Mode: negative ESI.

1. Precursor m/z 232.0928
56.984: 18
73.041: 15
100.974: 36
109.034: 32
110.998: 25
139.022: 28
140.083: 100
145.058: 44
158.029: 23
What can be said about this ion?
Tentative composition C8H14N3O5-. A better scan would help confirm this. Some main peaks are unassigned, so the spectrum may be mixed. RT = 5.8 min CE 30.

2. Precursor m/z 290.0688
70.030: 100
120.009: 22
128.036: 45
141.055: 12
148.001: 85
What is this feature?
Formula candidates: C14H12NO6-, score 0.57; C11H16NO6S-, score 0.12. The first would be C14H13NO6 as [M-H]-. If C14H12NO6-: main product ions: 128.036 C5H6NO3-, 70.030 C3H4NO-. RT = 5.7 min CE 30.

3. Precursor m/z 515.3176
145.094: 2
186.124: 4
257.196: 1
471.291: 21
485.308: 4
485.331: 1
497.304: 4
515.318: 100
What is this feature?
Tentative composition C23H43N6O7-. (p = 0.61). RT = 5.6 min CE 30.
Peaks: 186.124 C8H16N3O2-; 257.196 C12H25N4O2-; 471.291 C21H39N6O6- loss of C2H4O; 485.308 C22H41N6O6- loss of CH2O; 497.304 C23H41N6O6- loss of H2O; 515.318 precursor

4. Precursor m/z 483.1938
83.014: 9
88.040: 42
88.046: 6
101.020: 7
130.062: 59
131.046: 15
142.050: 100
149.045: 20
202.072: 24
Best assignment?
Tentative composition C18H27N8O8-. This ion alone may not settle the call. (p = 0.62). RT = 5.6 min CE 30.
Peaks: 83.014 C4H3O2-; 88.040 C3H6NO2-; 130.062 C4H8N3O2-; 131.046 C4H7N2O3-; 142.050 C6H8NO3-; 149.045 C5H9O5-

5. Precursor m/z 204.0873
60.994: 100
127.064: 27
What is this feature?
Ion C8H14NO5-, likely [M-H]- of C8H15NO5; structure open. A better scan would help confirm this. (p = 0.74). RT = 5.6 min CE 30.
Peaks: 60.994 CHO3-

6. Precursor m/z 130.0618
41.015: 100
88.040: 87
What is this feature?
Ion formula C4H8N3O2-; adduct and structure open. (p = 0.98). RT = 5.6 min CE 30.
Peaks: 88.040 C3H6NO2- loss of CH2N2

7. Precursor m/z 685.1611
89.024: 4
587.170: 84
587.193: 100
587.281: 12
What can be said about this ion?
Tentative composition C29H33O19-. This ion alone may not settle the call. Some main peaks are unassigned, so the spectrum may be mixed. RT = 5.6 min CE 30.

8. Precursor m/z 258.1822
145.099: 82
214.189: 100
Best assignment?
Tentative composition C12H24N3O3-. A better scan would help confirm this. RT = 5.7 min CE 30.

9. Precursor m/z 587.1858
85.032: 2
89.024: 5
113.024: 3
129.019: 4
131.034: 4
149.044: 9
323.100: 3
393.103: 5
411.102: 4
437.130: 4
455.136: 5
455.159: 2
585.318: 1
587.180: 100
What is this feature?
Ion C22H35O18-, likely [M-H]- of C22H36O18; structure open. (p = 0.83). RT = 5.5 min CE 30.
Peaks: 89.024 C3H5O3-; 113.024 C5H5O3-; 129.019 C5H5O4-; 131.034 C5H7O4-; 149.044 C5H9O5-; 323.100 C12H19O10-; 393.103 C15H21O12-; 411.102 C11H23O16-; 437.130 C17H25O13-; 455.136 C17H27O14-; 455.159 C14H31O16-; 587.180 precursor

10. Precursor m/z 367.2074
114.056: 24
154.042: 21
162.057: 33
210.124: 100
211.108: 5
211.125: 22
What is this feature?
Tentative composition C16H27N6O4-. A better scan would help confirm this. (p = 0.69). RT = 5.6 min CE 30.
Peaks: 114.056 C5H8NO2-; 162.057 C9H8NO2-; 210.124 C10H16N3O2-; 211.108 C10H15N2O3-
Candidates for C16H28N6O4 [M-H]-, with the chance of each: 10% Pro-Arg-Pro, N=C(N)NCCCC(NC(=O)C1CCCN1)C(=O)N1CCCC1C(=O)O; 5% H-arg-pro-pro-oh sulfate salt, NC(N)=NCCCC(N)C(=O)N1CCCC1C(=O)N1CCCC1C(=O)O; 85% something else

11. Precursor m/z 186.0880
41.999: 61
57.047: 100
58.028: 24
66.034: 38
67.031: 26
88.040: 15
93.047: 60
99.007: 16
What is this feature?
Ion C7H12N3O3-, likely [M-H]- of C7H13N3O3; structure open. Class: Carboxylic acids and derivatives. A better scan would help confirm this. (p = 0.73). RT = 5.7 min CE 30.
Peaks: 41.999 CNO-; 57.047 C2H5N2-; 58.028 C2H4NO-; 66.034 C4H4N-; 67.031 C3H3N2-; 88.040 C3H6NO2- loss of C4H6N2O; 93.047 C5H5N2- loss of C2H7NO3

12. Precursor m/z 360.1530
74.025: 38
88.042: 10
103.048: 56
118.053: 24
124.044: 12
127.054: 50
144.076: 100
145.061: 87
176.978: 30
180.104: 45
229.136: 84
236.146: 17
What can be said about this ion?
Formula candidates: C15H27N3O3PS-, score 0.16. Low-mass fragments fit 144.076 C5H10N3O2-, 74.025 C2H4NO2-. RT = 5.7 min CE 30.

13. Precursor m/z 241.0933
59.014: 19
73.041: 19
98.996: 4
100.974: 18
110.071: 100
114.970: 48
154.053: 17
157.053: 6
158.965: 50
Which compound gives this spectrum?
Tentatively Ser-His, NC(CO)C(=O)NC(Cc1cnc[nH]1)C(=O)O or a related isomer (C9H14N4O4, [M-H]-). A better scan would help confirm this. (p = 0.52). RT = 5.7 min CE 30.
Peaks: 59.014 C2H3O2-; 73.041 C2H5N2O-; 110.071 C5H8N3-
Candidates, with the chance of each: 24% Ser-His, NC(CO)C(=O)NC(Cc1cnc[nH]1)C(=O)O as [M-H]-; 7% 2-acetamido-3-(1H-imidazol-5-yl)propanamide, CC(=O)NC(Cc1cnc[nH]1)C(N)=O as [M+HCOO]-; 5% Nt-Histidinylalanine, NC(Cc1cn(CC(N)C(=O)O)cn1)C(=O)O as [M-H]-; 64% something else

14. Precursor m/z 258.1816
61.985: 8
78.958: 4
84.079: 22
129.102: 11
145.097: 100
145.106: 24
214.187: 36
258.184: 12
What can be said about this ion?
Ion C12H24N3O3-, likely [M-H]- of C12H25N3O3; structure open. A better scan would help confirm this. (p = 0.74). RT = 5.8 min CE 30.
Peaks: 129.102 C6H13N2O-; 145.097 C6H13N2O2-; 258.184 precursor

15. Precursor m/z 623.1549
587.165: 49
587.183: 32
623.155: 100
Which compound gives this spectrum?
Tentative composition C22H36ClO18-. This ion alone may not settle the call. RT = 5.6 min CE 30.

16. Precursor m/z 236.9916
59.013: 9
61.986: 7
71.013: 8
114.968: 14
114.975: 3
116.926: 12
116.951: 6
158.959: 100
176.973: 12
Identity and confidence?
Reads as inorganic or metal-containing ion. (p = 0.80). RT = 5.7 min CE 30.

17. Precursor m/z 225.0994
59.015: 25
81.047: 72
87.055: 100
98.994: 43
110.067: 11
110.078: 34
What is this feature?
Ion C9H13N4O3-, likely [M-H]- of C9H14N4O3; structure open. A better scan would help confirm this. (p = 0.88). RT = 5.7 min CE 30.
Peaks: 59.015 C2H3O2-; 81.047 C4H5N2-; 87.055 C3H7N2O-
Candidates for C9H14N4O3 [M-H]-, with the chance of each: 30% Carnosine, NCCC(=O)NC(Cc1cnc[nH]1)C(=O)O; 4% Alanylhistidine, CC(N)C(=O)NC(Cc1cnc[nH]1)C(=O)O; 66% something else

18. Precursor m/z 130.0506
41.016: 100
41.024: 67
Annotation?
Ion formula C5H8NO3-; adduct and structure open. A better scan would help confirm this. Some main peaks are unassigned, so the spectrum may be mixed. RT = 5.7 min CE 30.

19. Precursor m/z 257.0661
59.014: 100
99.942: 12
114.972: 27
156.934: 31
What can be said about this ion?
Tentative composition C11H13O7-. (p = 0.61). RT = 5.6 min CE 30.
Peaks: 59.014 C2H3O2-

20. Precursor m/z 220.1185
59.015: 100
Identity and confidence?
Ion C9H18NO5-, likely [M-H]- of C9H19NO5; structure open. (p = 0.85). RT = 5.7 min CE 30.
Peaks: 59.015 C2H3O2-

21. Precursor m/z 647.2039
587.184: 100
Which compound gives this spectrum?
Ion C24H39O20-, likely [M+CH3COO]- of C22H36O18; structure open. Class: Organooxygen compounds. This ion alone may not settle the call. (p = 0.78). RT = 5.5 min CE 30.
Peaks: 587.184 C22H35O18- loss of C2H4O2

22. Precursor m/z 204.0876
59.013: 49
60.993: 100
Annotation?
Ion C8H14NO5-, likely [M-H]- of C8H15NO5; structure open. A better scan would help confirm this. (p = 0.74). RT = 5.6 min CE 30.
Peaks: 59.013 C2H3O2-; 60.993 CHO3-

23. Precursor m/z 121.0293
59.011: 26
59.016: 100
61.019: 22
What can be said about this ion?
Ion formula C7H5O2-; adduct and structure open. A better scan would help confirm this. Some main peaks are unassigned, so the spectrum may be mixed. RT = 5.7 min CE 30.

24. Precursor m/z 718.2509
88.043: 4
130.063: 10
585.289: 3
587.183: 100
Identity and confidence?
Formula candidates: C31H45NO16P-, score 0.25; C42H41NO8P-, score 0.24. RT = 5.6 min CE 30.

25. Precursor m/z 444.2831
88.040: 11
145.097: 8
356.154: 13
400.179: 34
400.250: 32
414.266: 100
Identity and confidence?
Tentative composition C20H38N5O6-. A better scan would help confirm this. RT = 5.6 min CE 30.

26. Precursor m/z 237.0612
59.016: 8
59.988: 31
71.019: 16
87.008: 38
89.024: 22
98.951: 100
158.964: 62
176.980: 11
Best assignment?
Tentative composition C8H13O8-. This ion alone may not settle the call. Some main peaks are unassigned, so the spectrum may be mixed. The spectrum may be mixed. RT = 5.5 min CE 30.

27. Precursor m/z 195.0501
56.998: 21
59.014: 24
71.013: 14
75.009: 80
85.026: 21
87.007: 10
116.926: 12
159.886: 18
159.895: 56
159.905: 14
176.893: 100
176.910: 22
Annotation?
Ion formula C6H11O7-; adduct and structure open. Some main peaks are unassigned, so the spectrum may be mixed. RT = 5.7 min CE 30.

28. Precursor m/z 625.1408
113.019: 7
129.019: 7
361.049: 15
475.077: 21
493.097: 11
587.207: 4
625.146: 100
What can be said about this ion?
Tentative composition C27H29O17-. RT = 5.5 min CE 30.

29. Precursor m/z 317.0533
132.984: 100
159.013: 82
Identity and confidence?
Ion formula C9H17O10S-; adduct and structure open. A better scan would help confirm this. Some main peaks are unassigned, so the spectrum may be mixed. The spectrum may be mixed. RT = 5.7 min CE 30.

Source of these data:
MS platform: ABI Sciex 6600 TripleTOF
Run type: pooled QC
Method: HILIC, negative mode
This injection: chromatography: HILIC; ACQUITY UPLC BEH Amide (100 x 2.1mm,1.7um); sample source: holobiont; material: Holobiont
Title: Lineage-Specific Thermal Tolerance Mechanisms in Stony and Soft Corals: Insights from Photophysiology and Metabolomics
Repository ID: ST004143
